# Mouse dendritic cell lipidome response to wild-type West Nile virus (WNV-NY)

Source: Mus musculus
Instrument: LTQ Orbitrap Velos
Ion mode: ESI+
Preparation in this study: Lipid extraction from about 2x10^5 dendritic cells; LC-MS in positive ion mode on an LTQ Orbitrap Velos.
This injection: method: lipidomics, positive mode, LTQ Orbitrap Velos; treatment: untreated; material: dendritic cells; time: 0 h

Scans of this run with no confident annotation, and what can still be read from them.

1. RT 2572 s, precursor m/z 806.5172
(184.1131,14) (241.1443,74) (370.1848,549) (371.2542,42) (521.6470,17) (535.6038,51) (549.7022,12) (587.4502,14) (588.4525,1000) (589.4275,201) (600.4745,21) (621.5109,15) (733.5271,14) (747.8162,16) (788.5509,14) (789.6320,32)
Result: Ion C48H69N3NaO6+, likely [M+Na]+ of C48H69N3O6; structure open. Likely class: Benzene and substituted derivatives. A better scan would help confirm this.
Chance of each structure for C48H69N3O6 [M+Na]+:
  Irganox 3114, CC(C)(C)c1cc(Cn2c(=O)n(Cc3cc(C(C)(C)C)c(O)c(C(C)(C)C)c3)c(=O)n(Cc3cc(C(C)(C)C)c(O)c(C(C)(C)C)c3)c2=O)cc(C(C)(C)C)c1O (0.30)
  something else (0.70)

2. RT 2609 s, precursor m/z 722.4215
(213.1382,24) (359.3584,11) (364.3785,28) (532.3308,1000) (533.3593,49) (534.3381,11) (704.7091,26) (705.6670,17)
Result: [M+Na]+ of C42H57N3O6; best candidate, uncertain: Antioxidant TH-1790, Cc1cc(C(C)(C)C)c(O)c(C)c1Cn1c(=O)n(Cc2c(C)cc(C(C)(C)C)c(O)c2C)c(=O)n(Cc2c(C)cc(C(C)(C)C)c(O)c2C)c1=O. Likely class: Benzene and substituted derivatives. A better scan would help confirm this.
Chance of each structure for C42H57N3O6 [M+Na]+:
  Antioxidant TH-1790, Cc1cc(C(C)(C)C)c(O)c(C)c1Cn1c(=O)n(Cc2c(C)cc(C(C)(C)C)c(O)c2C)c(=O)n(Cc2c(C)cc(C(C)(C)C)c(O)c2C)c1=O (0.53)
  CCc1cc(Cn2c(=O)n(Cc3cc(CC)c(O)c(C(C)(C)C)c3)c(=O)n(Cc3cc(CC)c(O)c(C(C)(C)C)c3)c2=O)cc(C(C)(C)C)c1O (0.03)
  CC(C)c1cc(Cn2c(=O)n(Cc3cc(C(C)C)c(O)c(C(C)C)c3)c(=O)n(Cc3cc(C(C)C)c(O)c(C(C)C)c3)c2=O)cc(C(C)C)c1O (0.03)
  something else (0.41)

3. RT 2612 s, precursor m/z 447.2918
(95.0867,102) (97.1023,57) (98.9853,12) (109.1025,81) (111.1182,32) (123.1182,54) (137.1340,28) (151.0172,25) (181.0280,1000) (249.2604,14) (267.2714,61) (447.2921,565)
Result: Ion C23H44O6P+, likely [M+H]+ of C23H43O6P; structure open.
Chance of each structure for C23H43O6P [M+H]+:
  CCCCCCCCCCCCCCCCCC(=O)OCC12COP(=O)(OC1)OC2 (in silico) (0.17)
  something else (0.83)

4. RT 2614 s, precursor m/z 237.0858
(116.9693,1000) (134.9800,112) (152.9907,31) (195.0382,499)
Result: Reads as calcium adduct ion (CaC8H21O3S+).

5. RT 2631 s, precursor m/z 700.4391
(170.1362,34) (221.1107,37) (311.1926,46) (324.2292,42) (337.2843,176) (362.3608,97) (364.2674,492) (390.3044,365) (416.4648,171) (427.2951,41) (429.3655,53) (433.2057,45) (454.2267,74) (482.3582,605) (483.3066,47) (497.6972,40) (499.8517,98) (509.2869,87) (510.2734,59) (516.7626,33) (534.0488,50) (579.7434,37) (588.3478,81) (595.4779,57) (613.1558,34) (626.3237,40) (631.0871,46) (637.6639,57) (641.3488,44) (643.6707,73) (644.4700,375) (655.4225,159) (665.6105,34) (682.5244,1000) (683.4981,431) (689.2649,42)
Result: Mass differences fit CH3NO to 655.4225. Tentative composition C42H58N3O6+. Another ion of the same compound would help confirm this.

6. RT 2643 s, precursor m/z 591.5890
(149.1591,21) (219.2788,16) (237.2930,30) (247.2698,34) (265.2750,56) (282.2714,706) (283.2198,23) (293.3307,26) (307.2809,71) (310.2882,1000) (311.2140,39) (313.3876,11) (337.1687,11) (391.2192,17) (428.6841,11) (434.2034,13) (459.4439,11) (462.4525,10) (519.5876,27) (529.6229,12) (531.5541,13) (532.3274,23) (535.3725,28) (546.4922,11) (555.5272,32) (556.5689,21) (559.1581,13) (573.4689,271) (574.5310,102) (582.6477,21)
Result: Tentative composition C38H75N2O2+. A better scan would help confirm this.
Chance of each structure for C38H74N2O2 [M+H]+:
  N-[2-[[(Z)-octadec-9-enoyl]amino]ethyl]octadecanamide, CCCCCCCCC=CCCCCCCCC(=O)NCCNC(=O)CCCCCCCCCCCCCCCCC (0.24)
  something else (0.76)

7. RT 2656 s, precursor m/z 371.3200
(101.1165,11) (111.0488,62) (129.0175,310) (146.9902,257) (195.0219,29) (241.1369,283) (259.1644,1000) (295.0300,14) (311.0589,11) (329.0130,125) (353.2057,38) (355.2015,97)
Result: Tentative composition C22H43O4+. A better scan would help confirm this. Much of the strong signal is not assigned to this ion.

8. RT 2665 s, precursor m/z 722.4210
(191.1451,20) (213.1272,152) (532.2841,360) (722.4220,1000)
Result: Ion C42H57N3NaO6+, likely [M+Na]+ of C42H57N3O6; structure open. Likely class: Benzene and substituted derivatives.
Chance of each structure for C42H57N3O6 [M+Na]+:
  Antioxidant TH-1790, Cc1cc(C(C)(C)C)c(O)c(C)c1Cn1c(=O)n(Cc2c(C)cc(C(C)(C)C)c(O)c2C)c(=O)n(Cc2c(C)cc(C(C)(C)C)c(O)c2C)c1=O (0.30)
  CCc1cc(Cn2c(=O)n(Cc3cc(CC)c(O)c(C(C)(C)C)c3)c(=O)n(Cc3cc(CC)c(O)c(C(C)(C)C)c3)c2=O)cc(C(C)(C)C)c1O (0.04)
  CC(C)c1cc(Cn2c(=O)n(Cc3cc(C(C)C)c(O)c(C(C)C)c3)c(=O)n(Cc3cc(C(C)C)c(O)c(C(C)C)c3)c2=O)cc(C(C)C)c1O (0.04)
  something else (0.62)

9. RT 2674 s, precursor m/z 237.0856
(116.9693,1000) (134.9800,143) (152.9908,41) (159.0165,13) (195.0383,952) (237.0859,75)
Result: Reads as calcium adduct ion (CaC8H21O3S+).

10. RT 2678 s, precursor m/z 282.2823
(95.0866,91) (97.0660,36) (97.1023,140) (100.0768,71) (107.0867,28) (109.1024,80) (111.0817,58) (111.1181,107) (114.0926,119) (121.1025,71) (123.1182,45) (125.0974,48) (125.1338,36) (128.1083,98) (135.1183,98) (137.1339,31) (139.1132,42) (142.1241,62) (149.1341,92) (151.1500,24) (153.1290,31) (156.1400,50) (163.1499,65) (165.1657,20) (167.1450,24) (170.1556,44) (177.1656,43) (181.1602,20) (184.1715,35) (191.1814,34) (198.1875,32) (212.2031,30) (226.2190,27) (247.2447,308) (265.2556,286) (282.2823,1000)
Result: Mass differences fit NH3 to 265.2556, H2O + NH3 to 247.2447. Main product ions: 265.2556 C18H33O+, 247.2447 C18H31+, 128.1083 C7H14NO+, 114.0926 C6H12NO+, 111.1181 C8H15+, 97.1023 C7H13+. A weak lead: FA 18:1 amide, C18H35NO, [M+H]+.

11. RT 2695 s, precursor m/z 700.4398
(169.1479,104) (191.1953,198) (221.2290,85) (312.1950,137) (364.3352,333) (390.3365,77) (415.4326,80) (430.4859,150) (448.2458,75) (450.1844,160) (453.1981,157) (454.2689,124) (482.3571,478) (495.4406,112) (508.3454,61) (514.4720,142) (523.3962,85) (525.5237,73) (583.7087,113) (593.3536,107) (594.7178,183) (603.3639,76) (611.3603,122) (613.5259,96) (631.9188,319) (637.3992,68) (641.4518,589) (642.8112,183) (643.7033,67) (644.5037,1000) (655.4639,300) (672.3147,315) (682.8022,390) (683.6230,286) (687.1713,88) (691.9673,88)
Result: Tentative composition C42H58N3O6+. Another ion of the same compound would help confirm this. Much of the strong signal is not assigned to this ion.

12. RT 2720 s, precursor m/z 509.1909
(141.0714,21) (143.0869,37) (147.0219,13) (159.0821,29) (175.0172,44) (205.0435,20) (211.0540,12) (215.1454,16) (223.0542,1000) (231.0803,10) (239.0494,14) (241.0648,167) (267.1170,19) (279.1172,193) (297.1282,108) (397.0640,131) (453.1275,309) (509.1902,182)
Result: Reads as metal adduct ion.

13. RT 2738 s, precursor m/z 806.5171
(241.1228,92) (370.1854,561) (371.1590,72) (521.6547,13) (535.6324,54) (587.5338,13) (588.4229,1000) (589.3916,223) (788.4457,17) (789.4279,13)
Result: Ion C48H69N3NaO6+, likely [M+Na]+ of C48H69N3O6; structure open. Likely class: Benzene and substituted derivatives. A better scan would help confirm this.
Chance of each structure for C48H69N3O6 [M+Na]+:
  Irganox 3114, CC(C)(C)c1cc(Cn2c(=O)n(Cc3cc(C(C)(C)C)c(O)c(C(C)(C)C)c3)c(=O)n(Cc3cc(C(C)(C)C)c(O)c(C(C)(C)C)c3)c2=O)cc(C(C)(C)C)c1O (0.30)
  something else (0.70)

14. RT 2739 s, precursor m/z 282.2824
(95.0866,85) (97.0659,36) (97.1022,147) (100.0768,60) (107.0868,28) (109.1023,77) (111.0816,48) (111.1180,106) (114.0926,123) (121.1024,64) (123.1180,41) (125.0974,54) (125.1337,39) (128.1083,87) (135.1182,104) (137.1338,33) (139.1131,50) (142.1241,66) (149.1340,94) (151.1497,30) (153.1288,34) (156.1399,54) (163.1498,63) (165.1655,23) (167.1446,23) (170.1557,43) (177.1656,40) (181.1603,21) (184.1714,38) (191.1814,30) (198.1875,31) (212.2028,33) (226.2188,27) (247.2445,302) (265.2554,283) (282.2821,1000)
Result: Mass differences fit NH3 to 265.2554, H2O + NH3 to 247.2445. Assigned ions: 265.2554 C18H33O+, 247.2445 C18H31+. A weak lead: FA 18:1 amide, C18H35NO, [M+H]+.

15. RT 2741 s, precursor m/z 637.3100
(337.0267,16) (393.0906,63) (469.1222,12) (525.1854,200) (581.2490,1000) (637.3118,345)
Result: Mass differences fit C4H8 to 581.2490. Candidate ion formulas, none certain: C29H49O15+ (100% of fragment height).

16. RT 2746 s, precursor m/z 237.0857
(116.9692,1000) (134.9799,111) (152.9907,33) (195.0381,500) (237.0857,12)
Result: Reads as calcium adduct ion (CaC8H21O3S+).
